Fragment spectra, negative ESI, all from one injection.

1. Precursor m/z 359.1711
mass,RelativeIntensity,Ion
344.1254,3.8,
329.1356,7.2,
329.1015,4.3,
318.2009,8.0,
317.1967,86.7,
299.1860,15.1,
228.1311,7.1,
227.1284,100.0,C12H19O4-
227.0947,16.4,
197.1180,14.3,C11H17O3-
196.0431,6.1,
184.1055,3.8,
183.1019,74.0,C10H15O3-
179.0346,7.3,C9H7O4-
173.0445,6.2,
165.0913,11.0,C10H13O2-
163.0394,3.6,
149.0446,3.6,
149.0236,4.5,C8H5O3-
139.1118,17.4,
137.0232,5.5,
136.0155,7.5,
135.1170,27.2,
135.0290,3.9,
121.1012,5.4,
109.0284,7.1,
101.0228,6.6,
89.0234,4.2,
85.0283,5.7,
83.0491,10.5,
73.0282,7.1,
71.0489,5.8,
71.0126,11.6,
69.0333,4.2,
59.0125,36.7,
57.0332,7.3,
Likely formula C17H28O8 ([M-H]-, ion C17H27O8-). Collision energy 27.5.

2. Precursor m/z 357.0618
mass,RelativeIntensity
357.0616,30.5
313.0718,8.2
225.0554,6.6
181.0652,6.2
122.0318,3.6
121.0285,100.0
Not annotated. Collision energy 27.5.

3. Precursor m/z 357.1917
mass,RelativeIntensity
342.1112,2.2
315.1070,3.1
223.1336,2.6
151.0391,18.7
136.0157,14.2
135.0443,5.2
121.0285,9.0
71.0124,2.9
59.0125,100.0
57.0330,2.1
Tentative composition C18H29O7-. This spectrum alone may not be enough to confirm it. Collision energy 27.5.

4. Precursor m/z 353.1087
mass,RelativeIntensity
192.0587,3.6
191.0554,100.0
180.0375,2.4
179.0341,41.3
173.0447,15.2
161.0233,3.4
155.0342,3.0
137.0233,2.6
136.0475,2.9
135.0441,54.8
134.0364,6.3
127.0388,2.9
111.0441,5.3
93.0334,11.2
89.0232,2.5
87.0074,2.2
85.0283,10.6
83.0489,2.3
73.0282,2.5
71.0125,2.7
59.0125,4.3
Losses from the precursor: C6H10O5 to 191.0554, C6H12O6 to 173.0447. Collision energy 27.5.

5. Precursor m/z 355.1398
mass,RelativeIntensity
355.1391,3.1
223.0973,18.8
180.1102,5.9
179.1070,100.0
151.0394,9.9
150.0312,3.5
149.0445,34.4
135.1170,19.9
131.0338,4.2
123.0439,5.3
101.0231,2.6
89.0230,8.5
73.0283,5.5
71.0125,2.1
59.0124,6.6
Losses from the precursor: C5H8O4 to 223.0973, C6H8O6 to 179.1070. Collision energy 27.5.

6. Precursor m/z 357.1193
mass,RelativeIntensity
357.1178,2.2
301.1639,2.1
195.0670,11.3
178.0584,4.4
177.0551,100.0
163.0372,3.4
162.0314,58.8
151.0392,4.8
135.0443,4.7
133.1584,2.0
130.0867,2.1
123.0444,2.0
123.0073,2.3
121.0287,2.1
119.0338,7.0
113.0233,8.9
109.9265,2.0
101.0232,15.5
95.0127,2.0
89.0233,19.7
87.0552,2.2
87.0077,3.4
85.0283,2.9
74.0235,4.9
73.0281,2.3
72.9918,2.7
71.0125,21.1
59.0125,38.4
Losses from the precursor: C6H10O5 to 195.0670, C6H12O6 to 177.0551. Collision energy 27.5.

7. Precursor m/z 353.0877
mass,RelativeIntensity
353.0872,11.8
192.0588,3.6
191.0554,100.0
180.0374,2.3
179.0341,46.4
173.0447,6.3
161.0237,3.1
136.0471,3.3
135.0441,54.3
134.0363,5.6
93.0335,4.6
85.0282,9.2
Tentative composition C16H17O9-. This spectrum alone may not be enough to confirm it. Collision energy 27.5.

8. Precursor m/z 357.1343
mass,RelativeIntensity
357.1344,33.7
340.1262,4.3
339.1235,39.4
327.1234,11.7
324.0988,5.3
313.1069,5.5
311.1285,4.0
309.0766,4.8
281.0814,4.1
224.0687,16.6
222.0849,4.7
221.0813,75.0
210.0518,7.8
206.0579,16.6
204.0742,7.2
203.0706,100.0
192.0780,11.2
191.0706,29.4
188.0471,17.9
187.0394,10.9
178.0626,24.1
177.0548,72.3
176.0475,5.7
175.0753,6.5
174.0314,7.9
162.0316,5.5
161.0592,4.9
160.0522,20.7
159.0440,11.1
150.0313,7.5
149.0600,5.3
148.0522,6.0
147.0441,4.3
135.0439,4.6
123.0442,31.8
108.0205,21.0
Losses from the precursor: H2O to 339.1235, CH2O to 327.1234. Small ions: 150.0313 C6H4N3O2-, 108.0205 C4H2N3O-. Collision energy 27.5.

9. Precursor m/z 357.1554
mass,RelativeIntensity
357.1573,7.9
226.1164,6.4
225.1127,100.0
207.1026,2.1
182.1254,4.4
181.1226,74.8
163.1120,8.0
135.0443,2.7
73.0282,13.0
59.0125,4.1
Losses from the precursor: C5H8O4 to 225.1127, C6H8O6 to 181.1226. Collision energy 27.5.

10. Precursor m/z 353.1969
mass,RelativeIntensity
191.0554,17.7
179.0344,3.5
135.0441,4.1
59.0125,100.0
Composition C19H29O6-; not identified further. Collision energy 27.5.

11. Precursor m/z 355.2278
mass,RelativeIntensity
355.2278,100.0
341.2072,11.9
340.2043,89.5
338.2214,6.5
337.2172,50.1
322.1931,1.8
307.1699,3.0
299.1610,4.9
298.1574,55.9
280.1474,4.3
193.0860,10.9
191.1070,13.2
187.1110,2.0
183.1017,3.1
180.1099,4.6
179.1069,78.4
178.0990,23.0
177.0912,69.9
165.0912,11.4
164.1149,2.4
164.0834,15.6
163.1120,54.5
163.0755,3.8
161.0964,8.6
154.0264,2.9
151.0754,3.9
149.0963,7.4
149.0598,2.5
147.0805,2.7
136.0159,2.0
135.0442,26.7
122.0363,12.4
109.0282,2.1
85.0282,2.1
Losses from the precursor: H2O to 337.2172. Small ions: 122.0363 C5H4N3O-. Collision energy 27.5.

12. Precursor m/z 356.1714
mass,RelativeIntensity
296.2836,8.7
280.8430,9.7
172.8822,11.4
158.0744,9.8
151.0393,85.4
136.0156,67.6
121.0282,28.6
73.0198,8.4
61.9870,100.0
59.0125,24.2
Tentative composition C17H26NO7-. Collision energy 27.5.

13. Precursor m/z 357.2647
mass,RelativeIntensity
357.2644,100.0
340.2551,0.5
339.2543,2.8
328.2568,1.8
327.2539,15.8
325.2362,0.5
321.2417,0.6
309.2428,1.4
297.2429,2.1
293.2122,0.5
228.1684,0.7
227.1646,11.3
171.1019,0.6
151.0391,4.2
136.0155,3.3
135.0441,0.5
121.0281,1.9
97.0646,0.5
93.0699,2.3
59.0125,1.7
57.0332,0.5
Losses from the precursor: H2O to 339.2543, CH2O to 327.2539, C2H4O2 to 297.2429. Collision energy 27.5.

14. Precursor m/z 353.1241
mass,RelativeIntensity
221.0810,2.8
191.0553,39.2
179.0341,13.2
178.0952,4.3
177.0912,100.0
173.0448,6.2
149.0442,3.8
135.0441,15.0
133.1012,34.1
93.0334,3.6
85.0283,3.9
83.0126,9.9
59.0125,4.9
Likely formula C17H22O8 ([M-H]-, ion C17H21O8-). Collision energy 27.5.

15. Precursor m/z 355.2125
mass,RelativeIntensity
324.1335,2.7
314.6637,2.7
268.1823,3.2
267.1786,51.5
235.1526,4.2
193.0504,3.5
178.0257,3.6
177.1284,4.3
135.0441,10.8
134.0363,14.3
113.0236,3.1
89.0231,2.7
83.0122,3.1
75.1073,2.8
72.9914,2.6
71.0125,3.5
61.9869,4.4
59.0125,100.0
Tentative composition C19H31O6-. Collision energy 27.5.

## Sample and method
Organism listed for the study: Liriodendron chinense
MS platform: Q Exactive
Data set: Reference metabolome of Liriodendron chinense, several tissues, redundant spectra removed
